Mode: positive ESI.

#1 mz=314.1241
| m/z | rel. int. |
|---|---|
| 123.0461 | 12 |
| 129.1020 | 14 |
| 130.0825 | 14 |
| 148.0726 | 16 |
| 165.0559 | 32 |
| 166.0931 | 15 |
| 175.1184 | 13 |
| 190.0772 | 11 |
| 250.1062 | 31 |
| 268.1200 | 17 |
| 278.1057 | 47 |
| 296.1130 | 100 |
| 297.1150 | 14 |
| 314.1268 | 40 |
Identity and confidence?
Best ion formula, uncertain: C14H20NO7+. (p = 0.61). It comes off at 0.8 min.
Annotated peaks: 165.0559 = C9H9O3+ (loss of C5H11NO4); 250.1062 = C13H16NO4+ (loss of CH2O2 + H2O); 268.1200 = C13H18NO5+ (loss of CH2O2); 296.1130 = C14H18NO6+ (loss of H2O); 314.1268 = C14H20NO7+ precursor

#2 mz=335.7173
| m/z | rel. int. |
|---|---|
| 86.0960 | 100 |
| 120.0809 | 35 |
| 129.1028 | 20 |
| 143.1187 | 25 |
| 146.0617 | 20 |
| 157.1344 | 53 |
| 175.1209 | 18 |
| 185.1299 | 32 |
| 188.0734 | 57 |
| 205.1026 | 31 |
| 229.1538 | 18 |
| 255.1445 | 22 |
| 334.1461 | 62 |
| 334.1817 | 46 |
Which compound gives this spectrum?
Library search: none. No confident formula. Fragments with one fitting formula: 120.0809 C8H10N+, 86.0960 C5H12N+. Commonly read as 120.0809 (phenylalanine immonium), 86.0960 (leucine or isoleucine immonium), though other structures fit. It comes off at 2.2 min.

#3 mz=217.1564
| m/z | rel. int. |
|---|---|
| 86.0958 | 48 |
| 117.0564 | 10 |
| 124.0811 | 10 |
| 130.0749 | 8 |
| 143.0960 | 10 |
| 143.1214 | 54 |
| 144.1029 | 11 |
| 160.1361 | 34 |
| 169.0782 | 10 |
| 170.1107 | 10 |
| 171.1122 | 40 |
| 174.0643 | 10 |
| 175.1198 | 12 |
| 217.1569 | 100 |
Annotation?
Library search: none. No confident formula. Fragments with one fitting formula: 144.1029 C7H14NO2+. It comes off at 2.7 min.

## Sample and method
Source: Mus musculus
Instrument: maXis
Genotype: Cd8a knockout
Time: 6 months
Antibiotics: none
Extract: ethanol-water (9:1)
Material: feces
Treatment: high-fat diet
Strain: C57Bl/6
Health: NASH, obesity, CD8KO
Method: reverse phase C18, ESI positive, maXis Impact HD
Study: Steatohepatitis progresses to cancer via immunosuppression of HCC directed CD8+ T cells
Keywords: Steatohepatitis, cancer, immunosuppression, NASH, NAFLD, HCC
